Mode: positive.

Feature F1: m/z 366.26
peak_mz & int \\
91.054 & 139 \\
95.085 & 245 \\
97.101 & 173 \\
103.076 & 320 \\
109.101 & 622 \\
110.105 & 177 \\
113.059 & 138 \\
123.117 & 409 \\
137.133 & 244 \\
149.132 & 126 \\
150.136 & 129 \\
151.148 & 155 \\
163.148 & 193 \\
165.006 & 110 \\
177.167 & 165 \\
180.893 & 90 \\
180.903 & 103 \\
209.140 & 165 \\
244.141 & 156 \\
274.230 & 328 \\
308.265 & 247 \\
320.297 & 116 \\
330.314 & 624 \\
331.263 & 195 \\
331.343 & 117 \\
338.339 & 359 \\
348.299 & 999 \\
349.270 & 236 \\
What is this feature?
By mass alone: 163.148 C12H19+, 151.148 C11H19+, 149.132 C11H17+, 137.133 C10H17+, 123.117 C9H15+, 109.101 C8H13+, 97.101 C7H13+, 95.085 C7H11+, 91.054 C7H7+. No confident formula. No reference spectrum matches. Observed at 981 s.

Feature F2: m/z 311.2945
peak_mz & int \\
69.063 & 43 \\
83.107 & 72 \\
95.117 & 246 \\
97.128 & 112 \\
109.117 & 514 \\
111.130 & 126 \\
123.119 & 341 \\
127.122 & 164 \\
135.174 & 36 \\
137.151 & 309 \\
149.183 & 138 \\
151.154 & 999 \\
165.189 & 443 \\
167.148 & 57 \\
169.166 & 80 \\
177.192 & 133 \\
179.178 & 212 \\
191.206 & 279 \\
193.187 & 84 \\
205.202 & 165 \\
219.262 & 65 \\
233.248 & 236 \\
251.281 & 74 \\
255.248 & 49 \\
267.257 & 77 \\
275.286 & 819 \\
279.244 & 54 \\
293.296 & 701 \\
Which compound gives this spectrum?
No confident formula. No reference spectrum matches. Observed at 1062 s.

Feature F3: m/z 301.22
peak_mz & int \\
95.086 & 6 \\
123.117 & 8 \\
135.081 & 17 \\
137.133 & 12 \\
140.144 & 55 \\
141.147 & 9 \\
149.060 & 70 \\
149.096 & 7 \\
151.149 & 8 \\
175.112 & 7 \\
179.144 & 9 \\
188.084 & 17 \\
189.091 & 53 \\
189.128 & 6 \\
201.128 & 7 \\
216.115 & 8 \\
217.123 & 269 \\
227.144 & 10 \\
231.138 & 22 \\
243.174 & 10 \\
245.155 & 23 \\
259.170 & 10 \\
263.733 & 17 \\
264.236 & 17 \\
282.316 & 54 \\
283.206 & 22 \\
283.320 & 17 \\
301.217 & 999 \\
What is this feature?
No confident formula. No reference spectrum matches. Observed at 1018 s.

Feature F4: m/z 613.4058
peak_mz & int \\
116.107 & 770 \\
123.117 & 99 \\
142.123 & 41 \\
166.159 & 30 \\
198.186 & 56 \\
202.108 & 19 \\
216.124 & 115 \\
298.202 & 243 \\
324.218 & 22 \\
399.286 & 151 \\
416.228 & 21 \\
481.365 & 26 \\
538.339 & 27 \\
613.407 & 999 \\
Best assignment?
By mass alone: 142.123 C8H16NO+, 123.117 C9H15+. No confident formula. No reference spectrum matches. Observed at 965 s.

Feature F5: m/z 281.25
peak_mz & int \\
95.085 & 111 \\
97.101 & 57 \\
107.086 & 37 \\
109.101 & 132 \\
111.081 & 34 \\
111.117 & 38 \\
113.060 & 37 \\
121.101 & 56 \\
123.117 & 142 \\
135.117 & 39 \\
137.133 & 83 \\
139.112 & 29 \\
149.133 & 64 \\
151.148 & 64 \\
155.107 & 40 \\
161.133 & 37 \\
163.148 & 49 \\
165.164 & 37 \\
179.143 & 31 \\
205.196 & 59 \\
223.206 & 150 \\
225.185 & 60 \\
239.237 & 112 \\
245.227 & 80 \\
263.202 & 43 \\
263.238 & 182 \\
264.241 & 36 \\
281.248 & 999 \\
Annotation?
No confident formula. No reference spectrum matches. Observed at 903 s.

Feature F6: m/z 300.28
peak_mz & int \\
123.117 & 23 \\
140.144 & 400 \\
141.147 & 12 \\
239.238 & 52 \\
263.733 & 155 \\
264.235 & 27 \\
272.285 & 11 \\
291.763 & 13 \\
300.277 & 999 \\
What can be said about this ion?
No confident formula. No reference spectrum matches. Observed at 927 s.

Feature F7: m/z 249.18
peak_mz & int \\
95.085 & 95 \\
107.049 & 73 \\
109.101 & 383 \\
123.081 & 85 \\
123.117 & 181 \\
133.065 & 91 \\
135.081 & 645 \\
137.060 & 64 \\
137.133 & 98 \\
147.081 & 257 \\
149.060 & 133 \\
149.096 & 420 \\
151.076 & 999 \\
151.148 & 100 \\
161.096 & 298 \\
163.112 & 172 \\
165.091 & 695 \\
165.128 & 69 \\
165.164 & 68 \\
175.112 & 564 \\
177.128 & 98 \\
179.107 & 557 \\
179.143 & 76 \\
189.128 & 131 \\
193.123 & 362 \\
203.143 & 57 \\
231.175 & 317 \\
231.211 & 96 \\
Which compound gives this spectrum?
No confident formula. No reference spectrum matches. Observed at 996 s.

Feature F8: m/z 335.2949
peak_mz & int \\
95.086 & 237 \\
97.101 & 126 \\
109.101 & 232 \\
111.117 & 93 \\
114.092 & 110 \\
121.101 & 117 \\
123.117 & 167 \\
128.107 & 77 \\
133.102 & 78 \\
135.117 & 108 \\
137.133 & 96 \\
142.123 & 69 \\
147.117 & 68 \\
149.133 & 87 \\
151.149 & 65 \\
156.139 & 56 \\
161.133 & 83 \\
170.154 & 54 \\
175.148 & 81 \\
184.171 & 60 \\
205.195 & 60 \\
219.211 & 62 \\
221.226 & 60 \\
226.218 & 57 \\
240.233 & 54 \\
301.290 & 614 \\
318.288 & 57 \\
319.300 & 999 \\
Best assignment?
By mass alone: 161.133 C12H17+, 151.149 C11H19+, 149.133 C11H17+, 147.117 C11H15+, 137.133 C10H17+, 135.117 C10H15+, 133.102 C10H13+, 128.107 C7H14NO+, 123.117 C9H15+, 121.101 C9H13+, 111.117 C8H15+, 109.101 C8H13+, 97.101 C7H13+, 95.086 C7H11+. No confident formula. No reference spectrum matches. Observed at 1039 s.

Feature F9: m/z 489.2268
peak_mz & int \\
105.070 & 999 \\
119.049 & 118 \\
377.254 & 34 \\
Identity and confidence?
By mass alone: 105.070 C8H9+. No confident formula. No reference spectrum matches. Observed at 1006 s.

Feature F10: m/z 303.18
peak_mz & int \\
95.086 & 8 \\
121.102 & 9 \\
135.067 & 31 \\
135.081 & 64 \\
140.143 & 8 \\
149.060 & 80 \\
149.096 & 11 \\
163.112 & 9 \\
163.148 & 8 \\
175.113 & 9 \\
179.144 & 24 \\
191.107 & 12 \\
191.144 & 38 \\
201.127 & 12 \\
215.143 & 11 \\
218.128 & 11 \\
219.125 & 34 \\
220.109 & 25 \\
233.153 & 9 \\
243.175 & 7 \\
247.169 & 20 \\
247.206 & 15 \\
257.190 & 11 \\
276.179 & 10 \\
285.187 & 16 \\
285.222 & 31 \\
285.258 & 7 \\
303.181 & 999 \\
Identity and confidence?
By mass alone: 163.148 C12H19+, 163.112 C11H15O+, 140.143 C9H18N+, 135.081 C9H11O+, 121.102 C9H13+, 95.086 C7H11+. No confident formula. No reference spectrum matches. Observed at 954 s.

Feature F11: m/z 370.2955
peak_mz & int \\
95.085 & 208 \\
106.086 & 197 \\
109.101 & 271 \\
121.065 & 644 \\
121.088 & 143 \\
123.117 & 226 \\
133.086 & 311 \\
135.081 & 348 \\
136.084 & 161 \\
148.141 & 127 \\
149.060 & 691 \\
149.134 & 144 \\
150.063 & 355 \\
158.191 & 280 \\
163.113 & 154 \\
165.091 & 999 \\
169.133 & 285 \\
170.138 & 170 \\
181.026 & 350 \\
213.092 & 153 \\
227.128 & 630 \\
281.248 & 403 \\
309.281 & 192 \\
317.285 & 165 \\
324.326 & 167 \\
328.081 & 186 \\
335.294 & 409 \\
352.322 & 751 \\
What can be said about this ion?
By mass alone: 163.113 C11H15O+, 158.191 C10H24N+, 135.081 C9H11O+, 133.086 C6H13O3+, 123.117 C9H15+, 109.101 C8H13+, 106.086 C4H12NO2+, 95.085 C7H11+. No confident formula. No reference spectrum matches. Observed at 1052 s.

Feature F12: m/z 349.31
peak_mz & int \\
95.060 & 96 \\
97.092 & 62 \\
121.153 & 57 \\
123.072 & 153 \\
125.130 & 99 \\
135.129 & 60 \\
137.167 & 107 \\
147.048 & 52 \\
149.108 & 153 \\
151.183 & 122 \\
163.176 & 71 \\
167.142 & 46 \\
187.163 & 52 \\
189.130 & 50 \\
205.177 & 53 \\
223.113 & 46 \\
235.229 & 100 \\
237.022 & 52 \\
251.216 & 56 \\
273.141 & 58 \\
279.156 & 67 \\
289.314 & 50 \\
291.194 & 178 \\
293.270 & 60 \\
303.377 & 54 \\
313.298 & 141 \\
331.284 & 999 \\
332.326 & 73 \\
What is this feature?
By mass alone: 149.108 C9H13N2+, 95.060 C5H7N2+. No confident formula. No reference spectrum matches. Observed at 1011 s.

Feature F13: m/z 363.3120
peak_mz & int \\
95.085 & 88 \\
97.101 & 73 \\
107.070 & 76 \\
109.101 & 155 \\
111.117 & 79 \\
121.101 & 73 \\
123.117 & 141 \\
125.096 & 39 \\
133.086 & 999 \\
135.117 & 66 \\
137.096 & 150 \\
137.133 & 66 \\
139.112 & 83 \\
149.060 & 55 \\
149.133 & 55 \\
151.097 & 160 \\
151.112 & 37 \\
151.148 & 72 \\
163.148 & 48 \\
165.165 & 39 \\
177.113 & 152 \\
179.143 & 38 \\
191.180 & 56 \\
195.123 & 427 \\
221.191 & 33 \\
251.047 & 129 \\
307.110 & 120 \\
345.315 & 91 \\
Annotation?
By mass alone: 151.148 C11H19+, 149.133 C11H17+, 139.112 C9H15O+, 137.133 C10H17+, 137.096 C9H13O+, 135.117 C10H15+, 133.086 C6H13O3+, 123.117 C9H15+, 121.101 C9H13+, 111.117 C8H15+, 109.101 C8H13+, 107.070 C4H11O3+, 97.101 C7H13+, 95.085 C7H11+. No confident formula. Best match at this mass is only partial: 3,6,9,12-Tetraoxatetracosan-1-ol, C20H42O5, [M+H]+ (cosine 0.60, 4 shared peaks). Observed at 1021 s.

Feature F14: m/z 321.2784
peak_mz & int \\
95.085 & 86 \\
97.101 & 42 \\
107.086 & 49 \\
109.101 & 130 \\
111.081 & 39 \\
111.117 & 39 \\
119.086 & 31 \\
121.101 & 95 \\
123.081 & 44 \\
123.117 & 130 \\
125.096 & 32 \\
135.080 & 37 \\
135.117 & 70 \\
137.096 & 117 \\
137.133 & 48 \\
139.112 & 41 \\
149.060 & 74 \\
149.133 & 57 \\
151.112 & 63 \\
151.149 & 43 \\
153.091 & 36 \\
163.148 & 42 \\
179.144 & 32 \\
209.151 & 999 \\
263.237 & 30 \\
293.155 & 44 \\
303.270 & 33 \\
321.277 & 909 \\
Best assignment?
By mass alone: 151.112 C10H15O+, 149.133 C11H17+, 137.096 C9H13O+, 135.117 C10H15+, 123.117 C9H15+, 121.101 C9H13+, 109.101 C8H13+, 95.085 C7H11+. No confident formula. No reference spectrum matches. Observed at 1016 s.

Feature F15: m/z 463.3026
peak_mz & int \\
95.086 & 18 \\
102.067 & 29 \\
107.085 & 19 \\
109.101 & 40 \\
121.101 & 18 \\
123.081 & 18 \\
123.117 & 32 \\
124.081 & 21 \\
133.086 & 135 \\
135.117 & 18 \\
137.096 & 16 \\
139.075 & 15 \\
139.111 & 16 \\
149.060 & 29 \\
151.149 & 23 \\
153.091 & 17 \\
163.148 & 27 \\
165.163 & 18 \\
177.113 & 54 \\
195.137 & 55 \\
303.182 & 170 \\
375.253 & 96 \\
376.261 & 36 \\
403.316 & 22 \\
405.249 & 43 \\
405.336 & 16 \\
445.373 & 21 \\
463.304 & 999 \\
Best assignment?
By mass alone: 165.163 C12H21+, 163.148 C12H19+, 151.149 C11H19+, 137.096 C9H13O+, 135.117 C10H15+, 133.086 C6H13O3+, 123.117 C9H15+, 123.081 C8H11O+, 121.101 C9H13+, 109.101 C8H13+, 107.085 C8H11+, 95.086 C7H11+. No confident formula. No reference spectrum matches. Observed at 943 s.

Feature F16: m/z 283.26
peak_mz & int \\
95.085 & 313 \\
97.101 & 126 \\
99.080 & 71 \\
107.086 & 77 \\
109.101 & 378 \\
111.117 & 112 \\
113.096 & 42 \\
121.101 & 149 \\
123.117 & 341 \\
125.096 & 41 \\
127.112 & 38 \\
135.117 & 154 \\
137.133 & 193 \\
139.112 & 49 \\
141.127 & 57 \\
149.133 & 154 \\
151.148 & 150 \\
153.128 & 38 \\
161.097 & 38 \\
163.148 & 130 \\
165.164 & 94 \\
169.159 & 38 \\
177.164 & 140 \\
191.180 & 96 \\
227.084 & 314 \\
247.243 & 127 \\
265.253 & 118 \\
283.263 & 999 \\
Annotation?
No confident formula. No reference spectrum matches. Observed at 939 s.

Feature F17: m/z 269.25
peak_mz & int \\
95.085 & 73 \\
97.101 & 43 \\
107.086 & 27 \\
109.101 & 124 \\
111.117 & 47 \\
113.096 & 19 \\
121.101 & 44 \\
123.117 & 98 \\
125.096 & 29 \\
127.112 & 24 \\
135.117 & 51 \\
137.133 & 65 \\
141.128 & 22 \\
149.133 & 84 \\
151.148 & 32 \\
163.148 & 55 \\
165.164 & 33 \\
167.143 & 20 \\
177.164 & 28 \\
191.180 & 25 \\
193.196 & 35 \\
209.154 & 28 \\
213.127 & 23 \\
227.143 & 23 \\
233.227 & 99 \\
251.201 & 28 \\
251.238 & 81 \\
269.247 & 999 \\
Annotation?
No confident formula. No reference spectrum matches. Observed at 990 s.

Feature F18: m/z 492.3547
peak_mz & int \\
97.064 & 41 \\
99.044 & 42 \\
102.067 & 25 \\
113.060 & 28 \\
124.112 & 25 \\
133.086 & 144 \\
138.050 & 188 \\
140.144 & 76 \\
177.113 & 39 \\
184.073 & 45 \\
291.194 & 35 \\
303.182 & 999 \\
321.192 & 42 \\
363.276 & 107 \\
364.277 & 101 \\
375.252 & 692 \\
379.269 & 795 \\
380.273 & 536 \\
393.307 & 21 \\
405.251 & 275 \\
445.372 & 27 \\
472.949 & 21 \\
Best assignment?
By mass alone: 140.144 C9H18N+, 133.086 C6H13O3+. No confident formula. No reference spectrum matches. Observed at 946 s.

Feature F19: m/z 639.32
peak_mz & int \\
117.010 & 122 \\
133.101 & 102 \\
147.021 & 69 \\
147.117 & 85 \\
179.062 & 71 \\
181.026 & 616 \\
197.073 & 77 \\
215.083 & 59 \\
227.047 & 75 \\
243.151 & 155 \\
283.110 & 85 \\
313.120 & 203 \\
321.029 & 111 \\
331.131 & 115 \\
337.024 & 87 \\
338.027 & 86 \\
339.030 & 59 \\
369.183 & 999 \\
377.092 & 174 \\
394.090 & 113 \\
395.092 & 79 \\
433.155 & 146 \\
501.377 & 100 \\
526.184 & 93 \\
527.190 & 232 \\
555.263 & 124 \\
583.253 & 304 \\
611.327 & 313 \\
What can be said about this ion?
By mass alone: 147.117 C11H15+, 133.101 C10H13+. No confident formula. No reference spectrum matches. Observed at 1037 s.

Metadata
Organism: Homo sapiens
MS platform: LTQ Orbitrap Velos
Study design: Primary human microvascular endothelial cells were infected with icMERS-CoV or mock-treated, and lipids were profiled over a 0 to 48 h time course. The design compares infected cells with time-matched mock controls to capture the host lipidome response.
Extract: MPLEx chloroform phase (lipids)
Time: 36 h
Method: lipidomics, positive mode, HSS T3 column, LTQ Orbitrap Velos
Treatment: mock infection
Material: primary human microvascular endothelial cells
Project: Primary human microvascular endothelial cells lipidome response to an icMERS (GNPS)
